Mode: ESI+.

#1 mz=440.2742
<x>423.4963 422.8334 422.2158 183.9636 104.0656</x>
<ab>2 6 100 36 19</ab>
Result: Composition C20H43NO7P+; not identified further. A better scan would help confirm this. Some main peaks are unassigned, so the spectrum may be mixed. Observed at 9.4 min.

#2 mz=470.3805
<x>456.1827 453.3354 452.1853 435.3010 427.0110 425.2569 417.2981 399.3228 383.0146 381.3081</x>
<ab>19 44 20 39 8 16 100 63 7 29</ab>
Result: Tentative composition C27H52NO5+. Some main peaks are unassigned, so the spectrum may be mixed. Observed at 9.6 min.

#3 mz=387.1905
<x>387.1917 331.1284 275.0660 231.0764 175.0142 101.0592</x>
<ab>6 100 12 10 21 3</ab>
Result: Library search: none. Formula candidates: C19H32O6P+ (100% of fragment height). Losses from the precursor: C4H8 to 331.1284. Observed at 8.6 min.

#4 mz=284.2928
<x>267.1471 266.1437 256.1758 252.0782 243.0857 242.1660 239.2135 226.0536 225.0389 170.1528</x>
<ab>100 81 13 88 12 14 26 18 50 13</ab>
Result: Tentative composition C18H38NO+. Some main peaks are unassigned, so the spectrum may be mixed. Observed at 9.5 min.

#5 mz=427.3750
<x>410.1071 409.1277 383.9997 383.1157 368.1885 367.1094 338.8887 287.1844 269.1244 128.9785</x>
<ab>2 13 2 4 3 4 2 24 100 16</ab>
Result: Composition C26H51O4+; not identified further. A better scan would help confirm this. Some main peaks are unassigned, so the spectrum may be mixed. Observed at 8.7 min.

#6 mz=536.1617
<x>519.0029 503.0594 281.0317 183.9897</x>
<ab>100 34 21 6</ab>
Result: Likely siloxane background ion. A better scan would help confirm this. Estimated probability 0.93. Observed at 8.9 min.

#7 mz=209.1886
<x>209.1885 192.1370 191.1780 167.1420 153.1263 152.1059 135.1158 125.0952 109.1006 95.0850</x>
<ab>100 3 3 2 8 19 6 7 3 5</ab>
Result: Likely formula C14H24O ([M+H]+, ion C14H25O+). Estimated probability 0.86. Observed at 9.6 min.

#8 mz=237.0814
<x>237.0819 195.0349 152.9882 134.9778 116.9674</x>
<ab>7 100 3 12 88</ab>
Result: Likely calcium adduct ion: CaC8H21O3S+. Estimated probability 0.93. Observed at 8.8 min.

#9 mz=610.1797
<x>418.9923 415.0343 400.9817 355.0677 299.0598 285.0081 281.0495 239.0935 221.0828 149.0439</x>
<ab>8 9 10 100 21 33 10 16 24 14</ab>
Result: Likely siloxane background ion. Estimated probability 0.95. Observed at 9.0 min.

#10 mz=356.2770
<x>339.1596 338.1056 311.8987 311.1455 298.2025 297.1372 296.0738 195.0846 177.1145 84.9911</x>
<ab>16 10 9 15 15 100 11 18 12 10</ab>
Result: Composition C20H38NO4+; not identified further. A better scan would help confirm this. Some main peaks are unassigned, so the spectrum may be mixed. Observed at 8.8 min.

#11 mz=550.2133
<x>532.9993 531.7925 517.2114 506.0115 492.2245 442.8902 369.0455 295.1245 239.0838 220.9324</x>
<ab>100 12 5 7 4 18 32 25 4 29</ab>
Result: Likely siloxane background ion. A better scan would help confirm this. Estimated probability 0.93. Observed at 9.4 min.

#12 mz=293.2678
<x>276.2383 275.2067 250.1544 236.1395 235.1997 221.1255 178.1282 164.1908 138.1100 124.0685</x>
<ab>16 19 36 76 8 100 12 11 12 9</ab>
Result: Composition C17H33N4+; not identified further. A better scan would help confirm this. Some main peaks are unassigned, so the spectrum may be mixed. Observed at 9.5 min.

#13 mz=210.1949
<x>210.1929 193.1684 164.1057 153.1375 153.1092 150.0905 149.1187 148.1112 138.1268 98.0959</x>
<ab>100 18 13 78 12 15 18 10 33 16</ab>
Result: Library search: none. Formula candidates: C12H24N3+ (53% of fragment height). Top candidate: [M+H]+ of C12H23N3. Losses from the precursor: NH3 to 193.1684. By mass alone: 153.1375 C9H17N2+, 138.1268 C9H16N+, 98.0959 C6H12N+. Observed at 9.4 min.

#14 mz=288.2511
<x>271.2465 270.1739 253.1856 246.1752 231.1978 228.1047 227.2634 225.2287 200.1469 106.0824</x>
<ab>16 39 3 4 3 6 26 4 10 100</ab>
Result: Tentative composition C16H34NO3+. Some main peaks are unassigned, so the spectrum may be mixed. Observed at 8.8 min.

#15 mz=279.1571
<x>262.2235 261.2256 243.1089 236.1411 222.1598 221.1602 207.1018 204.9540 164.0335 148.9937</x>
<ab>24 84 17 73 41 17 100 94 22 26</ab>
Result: Tentative composition C16H23O4+. A better scan would help confirm this. Some main peaks are unassigned, so the spectrum may be mixed. Observed at 8.6 min.

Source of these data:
Organism or sample type: Mus musculus
Material: lung
Strain: C57BL/6J
Method: LC-MS/MS lipidomics, HSS T3 column, Velos Orbitrap, positive mode
Study: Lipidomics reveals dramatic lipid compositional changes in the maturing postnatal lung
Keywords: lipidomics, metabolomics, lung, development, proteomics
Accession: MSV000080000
